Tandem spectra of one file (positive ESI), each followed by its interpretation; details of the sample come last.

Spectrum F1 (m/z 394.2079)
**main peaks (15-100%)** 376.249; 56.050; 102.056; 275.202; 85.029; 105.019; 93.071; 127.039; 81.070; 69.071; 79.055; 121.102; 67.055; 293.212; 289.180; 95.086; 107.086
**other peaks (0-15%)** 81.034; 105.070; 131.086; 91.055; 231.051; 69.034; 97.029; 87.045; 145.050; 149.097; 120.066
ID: Ion formula C17H32NO9+; adduct and structure open. A better scan would help confirm this. (p = 0.97). Retention 869 s.
Peaks:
  m/z 67.055 C5H7+
  m/z 69.034 C4H5O+
  m/z 69.071 C5H9+
  m/z 79.055 C6H7+
  m/z 81.034 C5H5O+
  m/z 81.070 C6H9+
  m/z 85.029 C4H5O2+
  m/z 87.045 C4H7O2+
  m/z 91.055 C7H7+
  m/z 93.071 C7H9+
  m/z 95.086 C7H11+
  m/z 97.029 C5H5O2+
  m/z 105.019 C3H5O4+
  m/z 105.070 C8H9+
  m/z 107.086 C8H11+
  m/z 121.102 C9H13+
  m/z 127.039 C6H7O3+
  m/z 131.086 C10H11+
  m/z 145.050 C6H9O4+
  m/z 149.097 C10H13O+

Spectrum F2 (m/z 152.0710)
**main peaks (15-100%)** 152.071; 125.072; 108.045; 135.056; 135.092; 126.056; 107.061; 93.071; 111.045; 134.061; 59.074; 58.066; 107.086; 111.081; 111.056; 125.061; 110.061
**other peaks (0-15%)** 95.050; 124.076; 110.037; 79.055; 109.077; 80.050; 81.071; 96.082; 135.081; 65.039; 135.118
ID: Ion formula C8H10NO2+; adduct and structure open. Possibly formed in the source. Retention 869 s.

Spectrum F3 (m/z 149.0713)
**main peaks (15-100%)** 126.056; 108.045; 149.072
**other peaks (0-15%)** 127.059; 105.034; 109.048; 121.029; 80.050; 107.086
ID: Ion formula probably C8H9N2O+. Some main peaks are unassigned, so the spectrum may be mixed. Retention 869 s.

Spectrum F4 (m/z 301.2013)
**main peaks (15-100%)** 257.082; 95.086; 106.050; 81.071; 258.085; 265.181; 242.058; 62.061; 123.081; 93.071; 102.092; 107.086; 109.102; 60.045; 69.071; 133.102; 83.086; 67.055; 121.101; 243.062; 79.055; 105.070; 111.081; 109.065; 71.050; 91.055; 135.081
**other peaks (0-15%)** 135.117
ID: Ion formula probably C16H29O5+. Another ion of the same compound would help confirm this. (p = 0.84). Retention 869 s.
Peaks:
  m/z 67.055 C5H7+
  m/z 69.071 C5H9+
  m/z 71.050 C4H7O+
  m/z 79.055 C6H7+
  m/z 81.071 C6H9+
  m/z 83.086 C6H11+
  m/z 91.055 C7H7+
  m/z 93.071 C7H9+
  m/z 95.086 C7H11+
  m/z 105.070 C8H9+
  m/z 107.086 C8H11+
  m/z 109.065 C7H9O+
  m/z 109.102 C8H13+
  m/z 111.081 C7H11O+
  m/z 121.101 C9H13+
  m/z 123.081 C8H11O+
  m/z 133.102 C10H13+
  m/z 135.081 C9H11O+
  m/z 135.117 C10H15+
  m/z 265.181 C16H25O3+

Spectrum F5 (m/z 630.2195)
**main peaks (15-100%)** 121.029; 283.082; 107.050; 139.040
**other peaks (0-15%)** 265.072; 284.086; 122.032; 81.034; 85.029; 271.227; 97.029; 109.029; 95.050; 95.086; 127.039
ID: C31H36NO13+; most likely C31H32O13 as [M+NH4]+. No structure assigned. (p = 0.87). Retention 871 s.
Peaks:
  m/z 81.034 C5H5O+
  m/z 85.029 C4H5O2+
  m/z 107.050 C7H7O+
  m/z 121.029 C7H5O2+
  m/z 139.040 C7H7O3+
  m/z 265.072 C13H13O6+
  m/z 283.082 C13H15O7+

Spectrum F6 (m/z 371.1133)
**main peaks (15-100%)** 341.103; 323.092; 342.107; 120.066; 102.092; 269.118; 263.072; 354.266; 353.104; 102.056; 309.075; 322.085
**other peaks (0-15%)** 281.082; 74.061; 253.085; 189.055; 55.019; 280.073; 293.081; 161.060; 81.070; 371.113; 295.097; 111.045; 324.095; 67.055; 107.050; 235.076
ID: C20H19O7+; most likely C20H18O7 as [M+H]+. No structure assigned. (p = 0.82). Retention 871 s.
Peaks:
  m/z 55.019 C3H3O+
  m/z 67.055 C5H7+
  m/z 81.070 C6H9+
  m/z 107.050 C7H7O+
  m/z 111.045 C6H7O2+
  m/z 161.060 C10H9O2+
  m/z 189.055 C11H9O3+
  m/z 263.072 C17H11O3+
  m/z 281.082 C17H13O4+
  m/z 322.085 C19H14O5+•
  m/z 323.092 C19H15O5+
  m/z 341.103 C19H17O6+
  m/z 353.104 C20H17O6+
  m/z 371.113 C20H19O7+ precursor

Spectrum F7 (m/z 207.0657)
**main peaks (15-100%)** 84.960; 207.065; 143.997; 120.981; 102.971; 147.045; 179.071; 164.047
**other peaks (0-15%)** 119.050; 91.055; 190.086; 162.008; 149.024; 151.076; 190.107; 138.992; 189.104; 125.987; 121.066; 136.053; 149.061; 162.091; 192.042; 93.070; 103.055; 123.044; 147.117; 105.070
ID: Ion formula C11H11O4+; adduct and structure open. Some main peaks are unassigned, so the spectrum may be mixed. Retention 872 s.

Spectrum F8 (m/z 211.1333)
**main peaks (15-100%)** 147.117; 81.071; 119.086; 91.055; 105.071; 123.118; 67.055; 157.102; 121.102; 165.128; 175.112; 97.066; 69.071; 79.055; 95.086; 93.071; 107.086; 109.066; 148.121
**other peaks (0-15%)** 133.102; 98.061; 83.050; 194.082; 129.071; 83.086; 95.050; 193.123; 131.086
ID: A weak lead: FA 12:2;O2, C12H20O4, [M+H-H2O]+. (p = 0.59). Retention 872 s.
Peaks:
  m/z 67.055 C5H7+
  m/z 69.071 C5H9+
  m/z 79.055 C6H7+
  m/z 81.071 C6H9+
  m/z 83.050 C5H7O+
  m/z 83.086 C6H11+
  m/z 91.055 C7H7+
  m/z 93.071 C7H9+
  m/z 95.050 C6H7O+
  m/z 95.086 C7H11+
  m/z 97.066 C6H9O+
  m/z 105.071 C8H9+
  m/z 107.086 C8H11+
  m/z 109.066 C7H9O+
  m/z 119.086 C9H11+
  m/z 121.102 C9H13+
  m/z 123.118 C9H15+
  m/z 129.071 C10H9+
  m/z 131.086 C10H11+
  m/z 133.102 C10H13+
  m/z 147.117 C11H15+
  m/z 157.102 C12H13+
  m/z 165.128 C11H17O+
  m/z 175.112 C12H15O+
  m/z 193.123 C12H17O2+

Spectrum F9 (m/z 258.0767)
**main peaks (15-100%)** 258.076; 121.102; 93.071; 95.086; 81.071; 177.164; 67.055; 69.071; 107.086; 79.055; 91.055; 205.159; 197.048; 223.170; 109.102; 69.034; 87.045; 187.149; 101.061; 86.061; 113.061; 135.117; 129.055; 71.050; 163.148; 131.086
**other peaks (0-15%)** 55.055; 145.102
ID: Ion formula C14H12NO4+; adduct and structure open. A better scan would help confirm this. Retention 872 s.

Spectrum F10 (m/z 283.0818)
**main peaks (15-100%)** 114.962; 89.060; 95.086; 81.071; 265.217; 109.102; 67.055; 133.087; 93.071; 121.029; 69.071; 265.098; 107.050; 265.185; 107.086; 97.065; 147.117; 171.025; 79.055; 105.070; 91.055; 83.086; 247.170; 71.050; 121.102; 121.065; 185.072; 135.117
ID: Losses from the precursor: C6H10O5 to 121.029, C6H8O6 to 107.050. Low-mass fragments fit 121.102 C9H13+, 121.065 C8H9O+, 109.102 C8H13+, 107.086 C8H11+, 107.050 C7H7O+, 105.070 C8H9+, 97.065 C6H9O+, 95.086 C7H11+, 93.071 C7H9+, 91.055 C7H7+, 89.060 C4H9O2+, 83.086 C6H11+, 81.071 C6H9+, 79.055 C6H7+, 71.050 C4H7O+, 69.071 C5H9+. Often a marker: 91.055 (benzyl or tropylium), 89.060 (polyethylene glycol unit); isomers are possible. Retention 872 s.

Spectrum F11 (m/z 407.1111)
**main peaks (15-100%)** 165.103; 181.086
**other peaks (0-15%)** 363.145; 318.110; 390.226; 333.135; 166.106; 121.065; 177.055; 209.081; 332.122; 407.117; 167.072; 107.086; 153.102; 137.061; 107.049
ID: Ion formula C18H24KO8+; adduct and structure open. Another ion of the same compound would help confirm this. Retention 872 s.

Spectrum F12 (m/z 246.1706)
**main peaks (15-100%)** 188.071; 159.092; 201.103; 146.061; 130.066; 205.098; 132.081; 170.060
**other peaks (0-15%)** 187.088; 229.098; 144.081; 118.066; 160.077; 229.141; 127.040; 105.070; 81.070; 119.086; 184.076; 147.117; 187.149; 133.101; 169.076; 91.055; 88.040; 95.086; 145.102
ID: Ion formula probably C12H24NO4+. Some main peaks are unassigned, so the spectrum may be mixed. Retention 874 s.

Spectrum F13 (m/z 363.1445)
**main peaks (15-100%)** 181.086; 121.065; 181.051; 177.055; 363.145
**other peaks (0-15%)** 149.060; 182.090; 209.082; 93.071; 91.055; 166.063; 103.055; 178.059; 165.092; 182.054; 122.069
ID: Tentatively 1,2-bis(4-hydroxy-3,5-dimethoxyphenyl)propan-1-one, COc1cc(C(=O)C(C)c2cc(OC)c(O)c(OC)c2)cc(OC)c1O (C19H22O7, [M+H]+). (p = 0.63). Retention 874 s.
Possible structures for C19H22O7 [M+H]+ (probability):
  1,2-bis(4-hydroxy-3,5-dimethoxyphenyl)propan-1-one, COc1cc(C(=O)C(C)c2cc(OC)c(O)c(OC)c2)cc(OC)c1O, p=0.63
  other, p=0.37
Peaks:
  m/z 91.055 C7H7+
  m/z 93.071 C7H9+
  m/z 121.065 C8H9O+
  m/z 149.060 C9H9O2+
  m/z 177.055 C10H9O3+
  m/z 181.051 C9H9O4+
  m/z 181.086 C10H13O3+
  m/z 209.082 C11H13O4+
  m/z 363.145 C19H23O7+ precursor

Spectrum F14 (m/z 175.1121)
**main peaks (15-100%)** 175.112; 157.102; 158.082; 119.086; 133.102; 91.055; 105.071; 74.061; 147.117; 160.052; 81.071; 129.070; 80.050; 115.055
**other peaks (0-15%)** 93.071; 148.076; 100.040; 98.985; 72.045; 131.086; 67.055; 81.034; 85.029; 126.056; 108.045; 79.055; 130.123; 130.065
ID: Losses from the precursor: H2O to 157.102, CO to 147.117, C2H2O to 133.102, C2H6O to 129.070. Low-mass fragments fit 157.102 C12H13+, 147.117 C11H15+, 133.102 C10H13+, 131.086 C10H11+, 130.065 C9H8N+, 129.070 C10H9+, 119.086 C9H11+, 115.055 C9H7+, 105.071 C8H9+, 93.071 C7H9+, 91.055 C7H7+, 81.071 C6H9+, 81.034 C5H5O+, 79.055 C6H7+. Often a marker: 130.065 (indole methylene), 91.055 (benzyl or tropylium); isomers are possible. Retention 874 s.

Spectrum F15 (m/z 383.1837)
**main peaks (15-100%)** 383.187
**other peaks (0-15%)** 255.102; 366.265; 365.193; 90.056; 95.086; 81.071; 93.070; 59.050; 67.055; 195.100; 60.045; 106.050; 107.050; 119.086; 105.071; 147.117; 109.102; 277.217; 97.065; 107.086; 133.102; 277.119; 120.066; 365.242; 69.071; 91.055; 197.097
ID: Ion formula probably C18H32KO6+. Another ion of the same compound would help confirm this. Retention 875 s.

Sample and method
Species: Cyrtopodium glutiniferum
Mass spectrometer: Q Exactive Plus
Preparation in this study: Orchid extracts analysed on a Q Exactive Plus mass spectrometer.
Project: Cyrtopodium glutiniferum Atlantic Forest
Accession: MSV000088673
